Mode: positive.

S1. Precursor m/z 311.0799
m/z 92.049; height 9; assignment C6H6N+ from *c1ccc(N)cc1
m/z 99.056; height 2
m/z 108.044; height 32; assignment C6H6NO+
m/z 109.046; height 3
m/z 110.060; height 2
m/z 127.050; height 6; assignment C5H7N2O2+
m/z 141.052; height 6
m/z 154.060; height 11; assignment C6H8N3O2+ from *Nc1cc(OC)nc(OC)n1
m/z 155.069; height 9; assignment C8H11O3+
m/z 156.011; height 37; assignment C6H6NO2S+ from *S(=O)(=O)c1ccc(N)cc1
m/z 156.075; height 100; assignment C6H10N3O2+ from *Nc1cc(OC)nc(OC)n1
m/z 157.047; height 3
m/z 157.078; height 5
m/z 173.058; height 6
m/z 218.022; height 7; assignment C6H8N3O4S+ from *S(=O)(=O)Nc1cc(OC)nc(OC)n1
m/z 230.079; height 5
m/z 245.102; height 11; assignment C12H13N4O2+ (H2O2S lost)
m/z 311.080; height 15; assignment C12H15N4O4S+ (precursor)
Annotation?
[M+H]+ of C12H14N4O4S, probably Sulfadimethoxine, COc1cc(NS(=O)(=O)c2ccc(N)cc2)nc(OC)n1. Likely class: Benzene and substituted derivatives. tR 4.4 min.
Chance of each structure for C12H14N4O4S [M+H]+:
  Sulfadimethoxine, COc1cc(NS(=O)(=O)c2ccc(N)cc2)nc(OC)n1 (79%)
  sulphamoprine, COc1cc(OC)nc(NS(=O)(=O)c2ccc(N)cc2)n1 (9%)
  Sulfadoxine, COc1ncnc(NS(=O)(=O)c2ccc(N)cc2)c1OC (5%)
  none of these (7%)

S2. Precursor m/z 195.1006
m/z 91.054; height 5; assignment C7H7+
m/z 93.033; height 9; assignment C6H5O+
m/z 96.020; height 4
m/z 103.054; height 12; assignment C8H7+ (C3H8O3 lost)
m/z 105.070; height 3
m/z 107.049; height 5; assignment C7H7O+ (C4H8O2 lost)
m/z 109.028; height 4
m/z 111.043; height 20; assignment C6H7O2+ (C5H8O lost)
m/z 115.053; height 3
m/z 119.049; height 2
m/z 124.051; height 3
m/z 131.049; height 2
m/z 135.079; height 5; assignment C9H11O+ (C2H4O2 lost)
m/z 139.038; height 96; assignment C7H7O3+ (C4H8 lost)
m/z 140.042; height 7
m/z 147.042; height 3
m/z 154.061; height 100; assignment C8H10O3+•
m/z 155.065; height 8
What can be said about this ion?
The ion is C11H15O3+. Likely class: Phenols. tR 5.1 min.

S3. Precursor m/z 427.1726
m/z 171.038; height 3
m/z 186.064; height 26; assignment C10H11NaO2+•
m/z 187.067; height 6
m/z 189.051; height 5; assignment C9H10NaO3+
m/z 205.049; height 5; assignment C11H9O4+
m/z 217.082; height 4; assignment C11H14NaO3+
m/z 427.173; height 100; assignment C22H28NaO7+ (precursor)
What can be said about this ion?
Tentative composition C22H28NaO7+. tR 5.4 min.

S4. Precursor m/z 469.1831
m/z 106.039; height 6
m/z 121.065; height 29; assignment C8H9O+
m/z 125.058; height 15; assignment C7H9O2+
m/z 139.073; height 6; assignment C6H12NaO2+
m/z 149.059; height 85; assignment C9H9O2+
m/z 150.062; height 16
m/z 153.089; height 44; assignment C9H13O2+
m/z 154.093; height 5
m/z 163.074; height 8; assignment C10H11O2+
m/z 167.068; height 5
m/z 177.054; height 56; assignment C10H9O3+
m/z 178.060; height 11
m/z 178.100; height 10
m/z 181.086; height 47; assignment C10H13O3+
m/z 182.087; height 8
m/z 209.080; height 100; assignment C11H13O4+
m/z 210.083; height 17
m/z 409.159; height 12; assignment C22H26NaO6+ (C2H4O2 lost)
What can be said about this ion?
C24H30NaO8+; most likely C24H30O8 as [M+Na]+. No structure assigned. Likely class: Benzene and substituted derivatives. tR 5.7 min.
Chance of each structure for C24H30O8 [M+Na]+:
  COc1ccc(C(OC(C)=O)C(C)Oc2c(OC)cc(C=CCO)cc2OC)cc1OC (13%)
  C=CCc1cc(OC)c(OC(C)C(OC(C)=O)c2ccc(OC)c(OC)c2)c(OC)c1O (in silico) (3%)
  none of these (84%)

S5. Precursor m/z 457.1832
m/z 176.044; height 2
m/z 193.086; height 1
m/z 201.051; height 11; assignment C10H10NaO3+
m/z 202.057; height 1
m/z 205.046; height 2
m/z 216.075; height 100; assignment C11H13NaO3+•
m/z 217.078; height 15
m/z 218.082; height 2
m/z 219.062; height 2
m/z 229.082; height 2
m/z 233.079; height 2
m/z 234.086; height 3
m/z 409.161; height 1
m/z 457.183; height 53; assignment C23H30NaO8+ (precursor)
What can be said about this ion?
Tentative composition C23H30NaO8+. tR 5.8 min.
Chance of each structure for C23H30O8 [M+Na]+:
  C=CCc1cc(OC)c(OC(c2cc(OC)c(OC)c(OC)c2)C(O)CO)c(OC)c1 (14%)
  C=CCc1cc(OC)c(OC(C)C(O)c2cc(OC)c(OC)c(OC)c2O)c(OC)c1 (in silico) (4%)
  C=CCc1cc(OC)c(OC(CO)C(O)c2cc(OC)c(OC)c(OC)c2)c(OC)c1 (3%)
  none of these (79%)

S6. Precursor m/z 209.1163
m/z 91.054; height 10; assignment C7H7+
m/z 93.033; height 8; assignment C6H5O+
m/z 103.054; height 9; assignment C8H7+
m/z 105.069; height 4; assignment C8H9+
m/z 110.035; height 15; assignment C6H6O2+•
m/z 119.048; height 20; assignment C8H7O+ (C4H10O2 lost)
m/z 125.059; height 33; assignment C7H9O2+ (C5H8O lost)
m/z 131.048; height 14; assignment C9H7O+ (C3H10O2 lost)
m/z 133.064; height 11; assignment C9H9O+ (C3H8O2 lost)
m/z 147.043; height 13; assignment C9H7O2+ (C3H10O lost)
m/z 151.074; height 21; assignment C9H11O2+ (C3H6O lost)
m/z 153.054; height 100; assignment C8H9O3+ (C4H8 lost)
m/z 154.057; height 7
m/z 161.059; height 5; assignment C10H9O2+ (C2H8O lost)
m/z 163.075; height 8; assignment C10H11O2+ (C2H6O lost)
m/z 168.077; height 30; assignment C9H12O3+•
m/z 179.069; height 17; assignment C10H11O3+ (C2H6 lost)
m/z 194.093; height 12; assignment C11H14O3+•
Which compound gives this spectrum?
The ion is C12H17O3+. Likely class: Phenol ethers. tR 5.8 min.

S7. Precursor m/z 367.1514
m/z 107.049; height 7; assignment C7H7O+
m/z 143.085; height 4; assignment C11H11+
m/z 162.066; height 6; assignment C10H10O2+•
m/z 163.074; height 12; assignment C10H11O2+
m/z 164.080; height 4
m/z 171.040; height 10; assignment C9H8NaO2+
m/z 173.052; height 5
m/z 186.064; height 39; assignment C10H11NaO2+•
m/z 187.068; height 8
m/z 188.080; height 4; assignment C10H13NaO2+•
m/z 189.090; height 4; assignment C12H13O2+
m/z 191.105; height 4
m/z 203.105; height 6; assignment C13H15O2+
m/z 204.115; height 6
m/z 223.025; height 5
m/z 224.032; height 6
m/z 242.043; height 6
m/z 367.151; height 100; assignment C20H24NaO5+ (precursor)
What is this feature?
Tentative composition C20H24NaO5+. tR 6.0 min.
Chance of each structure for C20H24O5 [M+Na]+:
  C=CCc1ccc(OC(C)C(O)c2ccc(O)c(OC)c2)c(OC)c1 (29%)
  CC=Cc1ccc(OC(C)C(O)c2ccc(O)c(OC)c2)c(OC)c1 (18%)
  none of these (53%)

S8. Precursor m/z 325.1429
m/z 137.059; height 21; assignment C8H9O2+
m/z 233.095; height 36; assignment C17H13O+ (C3H8O3 lost)
m/z 235.074; height 12; assignment C16H11O2+ (C4H10O2 lost)
m/z 250.098; height 18; assignment C17H14O2+•
m/z 261.090; height 22; assignment C18H13O2+ (C2H8O2 lost)
m/z 263.069; height 16; assignment C17H11O3+ (C3H10O lost)
m/z 265.121; height 35; assignment C18H17O2+ (C2H4O2 lost)
m/z 267.101; height 29; assignment C17H15O3+ (C3H6O lost)
m/z 277.085; height 11; assignment C18H13O3+ (C2H8O lost)
m/z 278.093; height 36; assignment C18H14O3+•
m/z 279.099; height 20; assignment C18H15O3+ (C2H6O lost)
m/z 293.116; height 50; assignment C19H17O3+ (CH4O lost)
m/z 294.122; height 22
m/z 295.096; height 74; assignment C18H15O4+ (C2H6 lost)
m/z 296.100; height 18
m/z 310.119; height 100; assignment C19H18O4+•
m/z 311.123; height 21
m/z 325.143; height 35; assignment C20H21O4+ (precursor)
What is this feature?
Tentative composition C20H21O4+. This scan alone may not settle the call. tR 6.2 min.

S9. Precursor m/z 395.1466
m/z 176.043; height 1
m/z 201.051; height 14; assignment C10H10NaO3+
m/z 202.054; height 1
m/z 203.067; height 1
m/z 216.075; height 100; assignment C11H13NaO3+•
m/z 217.078; height 11
m/z 234.085; height 2
m/z 395.147; height 3; assignment C21H24NaO6+ (precursor)
What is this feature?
Tentatively C=CCc1cc(OC)c(OC(C)C(O)c2ccc3c(c2)OCO3)c(OC)c1 or a related isomer (C21H24O6, [M+Na]+). tR 6.3 min.
Chance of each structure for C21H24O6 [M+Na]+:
  C=CCc1cc(OC)c(OC(C)C(O)c2ccc3c(c2)OCO3)c(OC)c1 (40%)
  none of these (60%)

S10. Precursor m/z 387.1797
m/z 103.054; height 23; assignment C8H7+
m/z 131.049; height 36; assignment C9H7O+
m/z 137.058; height 87; assignment C8H9O2+
m/z 143.084; height 34; assignment C11H11+
m/z 151.038; height 17; assignment C8H7O3+
m/z 151.074; height 57; assignment C9H11O2+
m/z 163.073; height 36
m/z 171.078; height 28; assignment C12H11O+
m/z 175.075; height 100; assignment C11H11O2+
m/z 175.111; height 20; assignment C12H15O+
m/z 177.090; height 18; assignment C11H13O2+
m/z 188.082; height 47; assignment C12H12O2+•
m/z 203.106; height 84; assignment C13H15O2+
m/z 235.073; height 25
m/z 267.101; height 20; assignment C17H15O3+
m/z 281.115; height 47; assignment C18H17O3+
m/z 283.093; height 17; assignment C17H15O4+
m/z 299.126; height 63; assignment C18H19O4+ (C4H8O2 lost)
What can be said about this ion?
C22H27O6+; most likely C22H26O6 as [M+H]+. No structure assigned. tR 6.4 min.

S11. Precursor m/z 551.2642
m/z 133.064; height 21; assignment C9H9O+
m/z 137.059; height 28; assignment C8H9O2+
m/z 143.085; height 12; assignment C11H11+
m/z 151.075; height 42; assignment C9H11O2+
m/z 161.059; height 98; assignment C10H9O2+
m/z 162.062; height 12
m/z 165.090; height 7; assignment C10H13O2+
m/z 171.079; height 22; assignment C12H11O+
m/z 188.082; height 10; assignment C12H12O2+•
m/z 193.085; height 60; assignment C11H13O3+
m/z 194.088; height 7
m/z 203.106; height 82; assignment C13H15O2+
m/z 204.109; height 13
m/z 295.130; height 11; assignment C19H19O3+
m/z 298.118; height 13; assignment C18H18O4+•
m/z 325.142; height 9; assignment C20H21O4+
m/z 327.158; height 100; assignment C20H23O4+
m/z 328.162; height 25
What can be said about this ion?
Tentative composition C32H39O8+. tR 6.5 min.

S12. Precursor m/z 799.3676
m/z 193.085; height 2
m/z 216.075; height 10; assignment C11H13NaO3+•
m/z 217.081; height 3
m/z 408.169; height 1
m/z 411.178; height 100
m/z 412.181; height 25
m/z 413.184; height 4
What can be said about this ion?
Tentative composition C44H56NaO12+. tR 6.6 min.

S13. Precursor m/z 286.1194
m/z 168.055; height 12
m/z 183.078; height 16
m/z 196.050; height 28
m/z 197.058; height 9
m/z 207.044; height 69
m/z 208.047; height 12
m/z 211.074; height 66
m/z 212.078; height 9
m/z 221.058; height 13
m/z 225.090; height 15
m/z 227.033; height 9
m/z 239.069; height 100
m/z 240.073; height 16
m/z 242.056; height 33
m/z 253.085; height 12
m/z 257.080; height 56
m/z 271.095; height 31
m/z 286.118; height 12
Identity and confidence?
Candidate ion formulas, none certain: C13H21NO4P+, score 0.32; C15H16N3O3+, score 0.08. tR 6.9 min.

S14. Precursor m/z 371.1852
m/z 103.054; height 4; assignment C8H7+
m/z 105.069; height 13; assignment C8H9+
m/z 118.041; height 22; assignment C8H6O+•
m/z 124.051; height 11; assignment C7H8O2+•
m/z 133.064; height 41; assignment C9H9O+
m/z 134.070; height 8
m/z 135.079; height 10; assignment C9H11O+
m/z 146.072; height 5
m/z 150.066; height 25; assignment C9H10O2+•
m/z 151.073; height 9
m/z 161.059; height 10; assignment C10H9O2+
m/z 162.065; height 4
m/z 163.074; height 11; assignment C10H11O2+
m/z 165.090; height 47; assignment C10H13O2+
m/z 166.093; height 5
m/z 178.098; height 19; assignment C11H14O2+•
m/z 193.085; height 100; assignment C11H13O3+
m/z 194.088; height 10
Best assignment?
[M+H-H2O]+ of C22H28O6; best candidate, uncertain: C=CCc1cc(OC)c(OC(C)C(O)c2ccc(OC)c(OC)c2)c(OC)c1. tR 7.0 min.
Chance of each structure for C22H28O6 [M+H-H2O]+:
  C=CCc1cc(OC)c(OC(C)C(O)c2ccc(OC)c(OC)c2)c(OC)c1 (56%)
  C=CCc1cc(OC)c(OC(C)C(OC)c2ccc(O)c(OC)c2)c(OC)c1 (11%)
  none of these (33%)

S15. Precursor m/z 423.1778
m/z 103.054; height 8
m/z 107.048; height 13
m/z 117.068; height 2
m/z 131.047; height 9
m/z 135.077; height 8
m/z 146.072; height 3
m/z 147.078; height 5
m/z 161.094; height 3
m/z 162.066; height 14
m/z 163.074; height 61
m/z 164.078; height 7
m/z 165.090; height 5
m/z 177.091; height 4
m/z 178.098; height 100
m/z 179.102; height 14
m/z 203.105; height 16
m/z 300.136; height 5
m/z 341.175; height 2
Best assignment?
Low-mass fragments fit 103.054 C8H7+. Candidate ion formulas, none certain: C23H28NaO6+, score 0.15. tR 7.0 min.

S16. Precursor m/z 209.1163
m/z 107.049; height 41; assignment C7H7O+
m/z 119.048; height 49; assignment C8H7O+ (C4H10O2 lost)
m/z 121.064; height 34; assignment C8H9O+ (C4H8O2 lost)
m/z 135.080; height 53; assignment C9H11O+ (C3H6O2 lost)
m/z 136.051; height 28; assignment C8H8O2+•
m/z 137.059; height 27; assignment C8H9O2+ (C4H8O lost)
m/z 147.043; height 70; assignment C9H7O2+ (C3H10O lost)
m/z 147.079; height 37; assignment C10H11O+ (C2H6O2 lost)
m/z 148.050; height 40; assignment C9H8O2+•
m/z 151.074; height 100; assignment C9H11O2+ (C3H6O lost)
m/z 153.054; height 56; assignment C8H9O3+ (C4H8 lost)
m/z 163.074; height 98; assignment C10H11O2+ (C2H6O lost)
m/z 165.053; height 33; assignment C9H9O3+ (C3H8 lost)
m/z 166.061; height 30; assignment C9H10O3+•
m/z 178.098; height 73; assignment C11H14O2+•
m/z 179.069; height 94; assignment C10H11O3+ (C2H6 lost)
m/z 181.085; height 79; assignment C10H13O3+ (C2H4 lost)
m/z 194.093; height 56; assignment C11H14O3+•
Which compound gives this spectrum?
C12H17O3+; most likely C12H16O3 as [M+H]+. No structure assigned. tR 7.2 min.
Chance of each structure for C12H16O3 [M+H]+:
  Isoelemicin, CC=Cc1cc(OC)c(OC)c(OC)c1 (37%)
  alpha-Asarone, CC=Cc1cc(OC)c(OC)cc1OC (17%)
  none of these (46%)

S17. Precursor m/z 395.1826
m/z 151.073; height 1
m/z 152.081; height 1
m/z 173.058; height 3
m/z 176.043; height 8
m/z 179.105; height 3
m/z 201.051; height 9; assignment C10H10NaO3+
m/z 202.056; height 1
m/z 203.067; height 6; assignment C10H12NaO3+
m/z 213.088; height 2
m/z 216.075; height 100; assignment C11H13NaO3+•
m/z 217.078; height 12
m/z 234.081; height 2
m/z 395.182; height 39; assignment C22H28NaO5+ (precursor)
Best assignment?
[M+Na]+ of C22H28O5; best candidate, uncertain: C=CCc1cc(OC)c(OC(C)Cc2ccc(OC)c(OC)c2)c(OC)c1. tR 7.2 min.
Chance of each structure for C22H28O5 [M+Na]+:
  C=CCc1cc(OC)c(OC(C)Cc2ccc(OC)c(OC)c2)c(OC)c1 (54%)
  none of these (46%)

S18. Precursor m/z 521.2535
m/z 123.043; height 100; assignment C7H7O2+
m/z 131.048; height 12; assignment C9H7O+
m/z 137.058; height 31; assignment C8H9O2+
m/z 145.064; height 20; assignment C10H9O+
m/z 149.058; height 40; assignment C9H9O2+
m/z 151.073; height 18
m/z 161.058; height 56; assignment C10H9O2+
m/z 163.074; height 68; assignment C10H11O2+
m/z 165.090; height 26; assignment C10H13O2+
m/z 175.039; height 16; assignment C10H7O3+
m/z 177.055; height 15; assignment C10H9O3+
m/z 187.076; height 19; assignment C12H11O2+
m/z 203.106; height 14; assignment C13H15O2+
m/z 249.149; height 26; assignment C15H21O3+
m/z 285.112; height 38; assignment C17H17O4+
m/z 379.188; height 13; assignment C24H27O4+
m/z 397.202; height 36; assignment C24H29O5+
m/z 521.252; height 45; assignment C31H37O7+ (precursor)
Best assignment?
Tentative composition C31H37O7+. tR 8.6 min.

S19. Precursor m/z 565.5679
m/z 165.090; height 5; assignment C10H13O2+
m/z 186.063; height 15
m/z 193.084; height 43
m/z 194.089; height 5
m/z 216.074; height 67
m/z 217.081; height 8
m/z 281.289; height 14
m/z 282.278; height 100; assignment C18H36NO+
m/z 283.281; height 19
m/z 299.306; height 17; assignment C18H39N2O+
m/z 309.324; height 11; assignment C20H41N2+
m/z 310.310; height 91; assignment C20H40NO+
m/z 311.313; height 21
m/z 327.336; height 18; assignment C20H43N2O+
m/z 328.338; height 8
m/z 380.157; height 4
m/z 563.308; height 7
m/z 565.567; height 7; assignment C36H73N2O2+ (precursor)
Which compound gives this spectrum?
C36H73N2O2+; most likely C36H72N2O2 as [M+H]+. No structure assigned. tR 8.9 min.
Chance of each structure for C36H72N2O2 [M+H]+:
  N-[2-(hexadecanoylamino)ethyl]octadecanamide, CCCCCCCCCCCCCCCCCC(=O)NCCNC(=O)CCCCCCCCCCCCCCC (29%)
  N-[4-(hexadecanoylamino)butyl]hexadecanamide, CCCCCCCCCCCCCCCC(=O)NCCCCNC(=O)CCCCCCCCCCCCCCC (12%)
  none of these (59%)

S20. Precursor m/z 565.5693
m/z 101.071; height 14; assignment C4H9N2O+
m/z 209.152; height 13; assignment C13H21O2+
m/z 281.292; height 10; assignment C18H37N2+
m/z 282.279; height 100; assignment C18H36NO+
m/z 283.285; height 14
m/z 299.303; height 16; assignment C18H39N2O+
m/z 300.308; height 9
m/z 309.324; height 20; assignment C20H41N2+
m/z 310.309; height 99; assignment C20H40NO+
m/z 311.314; height 37
m/z 327.335; height 21; assignment C20H43N2O+
m/z 328.337; height 6
m/z 565.563; height 16; assignment C36H73N2O2+ (precursor)
Identity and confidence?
Tentatively N-[2-(hexadecanoylamino)ethyl]octadecanamide, CCCCCCCCCCCCCCCCCC(=O)NCCNC(=O)CCCCCCCCCCCCCCC or a related isomer (C36H72N2O2, [M+H]+). Likely class: Fatty Acyls. tR 9.3 min.
Chance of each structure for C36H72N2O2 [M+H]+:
  N-[2-(hexadecanoylamino)ethyl]octadecanamide, CCCCCCCCCCCCCCCCCC(=O)NCCNC(=O)CCCCCCCCCCCCCCC (42%)
  none of these (58%)

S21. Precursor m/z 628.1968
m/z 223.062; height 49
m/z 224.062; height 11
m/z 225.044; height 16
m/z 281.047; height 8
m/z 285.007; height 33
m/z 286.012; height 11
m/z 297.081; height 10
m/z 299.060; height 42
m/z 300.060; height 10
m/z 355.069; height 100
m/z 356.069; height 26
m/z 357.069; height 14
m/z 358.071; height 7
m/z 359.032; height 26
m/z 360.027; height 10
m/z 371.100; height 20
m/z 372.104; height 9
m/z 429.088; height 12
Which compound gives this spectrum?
Reads as siloxane background ion. tR 9.5 min.

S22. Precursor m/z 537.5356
m/z 280.866; height 4
m/z 281.292; height 9; assignment C18H37N2+
m/z 282.278; height 100; assignment C18H36NO+
m/z 283.282; height 21
m/z 299.305; height 17; assignment C18H39N2O+
m/z 300.306; height 6
m/z 318.791; height 4
m/z 336.800; height 4
m/z 381.800; height 5
m/z 426.798; height 7
Which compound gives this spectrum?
Tentative composition C34H69N2O2+. This scan alone may not settle the call. tR 11.1 min.
Chance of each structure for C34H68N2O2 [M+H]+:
  N-[2-(hexadecanoylamino)ethyl]hexadecanamide, CCCCCCCCCCCCCCCC(=O)NCCNC(=O)CCCCCCCCCCCCCCC (24%)
  none of these (76%)

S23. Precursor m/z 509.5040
m/z 225.229; height 2
m/z 226.215; height 22; assignment C14H28NO+
m/z 227.218; height 4
m/z 243.242; height 4
m/z 253.263; height 10; assignment C16H33N2+
m/z 254.247; height 97; assignment C16H32NO+
m/z 255.250; height 19
m/z 271.274; height 16; assignment C16H35N2O+
m/z 272.278; height 4
m/z 281.294; height 13; assignment C18H37N2+
m/z 282.278; height 100; assignment C18H36NO+
m/z 283.281; height 19
m/z 299.305; height 13; assignment C18H39N2O+
m/z 300.311; height 3
m/z 309.327; height 4
m/z 310.309; height 27; assignment C20H40NO+
m/z 311.312; height 5
m/z 327.336; height 3
Annotation?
Tentatively N-[2-(tetradecanoylamino)ethyl]hexadecanamide, CCCCCCCCCCCCCCCC(=O)NCCNC(=O)CCCCCCCCCCCCC or a related isomer (C32H64N2O2, [M+H]+). Likely class: Fatty Acyls. tR 11.2 min.
Chance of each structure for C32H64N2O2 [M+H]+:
  N-[2-(tetradecanoylamino)ethyl]hexadecanamide, CCCCCCCCCCCCCCCC(=O)NCCNC(=O)CCCCCCCCCCCCC (50%)
  none of these (50%)

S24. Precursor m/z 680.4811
m/z 439.205; height 16
m/z 495.265; height 100; assignment C30H40O4P+
m/z 496.266; height 31
m/z 551.331; height 93
m/z 552.337; height 40
m/z 553.325; height 9
m/z 607.391; height 84; assignment C38H56O4P+ (C4H11N lost)
m/z 608.395; height 52; assignment C38H57O4P+•
m/z 663.452; height 58; assignment C42H64O4P+ (NH3 lost)
m/z 664.457; height 27
m/z 677.442; height 10
Annotation?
[M+NH4]+ of C42H63O4P, probably Tris(2,4-di-tert-butylphenyl)phosphate, CC(C)(C)c1ccc(OP(=O)(Oc2ccc(C(C)(C)C)cc2C(C)(C)C)Oc2ccc(C(C)(C)C)cc2C(C)(C)C)c(C(C)(C)C)c1. Likely class: Organic phosphoric acids and derivatives. tR 11.8 min.
Chance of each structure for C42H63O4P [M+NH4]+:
  Tris(2,4-di-tert-butylphenyl)phosphate, CC(C)(C)c1ccc(OP(=O)(Oc2ccc(C(C)(C)C)cc2C(C)(C)C)Oc2ccc(C(C)(C)C)cc2C(C)(C)C)c(C(C)(C)C)c1 (80%)
  none of these (20%)

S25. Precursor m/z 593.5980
m/z 282.280; height 3
m/z 309.325; height 21; assignment C20H41N2+
m/z 310.310; height 100; assignment C20H40NO+
m/z 311.314; height 22
m/z 312.319; height 4
m/z 327.336; height 33; assignment C20H43N2O+
m/z 328.338; height 10
m/z 591.407; height 3
m/z 593.594; height 8; assignment C38H77N2O2+ (precursor)
Annotation?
[M+H]+ of C38H76N2O2; probably CCCCCCCCCCCCCCCCCC(=O)NCCNC(=O)CCCCCCCCCCCCCCCCC or a near isomer. Likely class: Fatty Acyls. tR 11.9 min.
Chance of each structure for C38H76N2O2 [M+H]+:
  CCCCCCCCCCCCCCCCCC(=O)NCCNC(=O)CCCCCCCCCCCCCCCCC (75%)
  none of these (25%)

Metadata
Source given for the study: food metagenome
Mass spectrometer: maXis
Method: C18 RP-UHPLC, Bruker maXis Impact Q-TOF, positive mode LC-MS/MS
Material: food and beverage
Extract: ethanol
Project: Global Foodomics dataset 3500
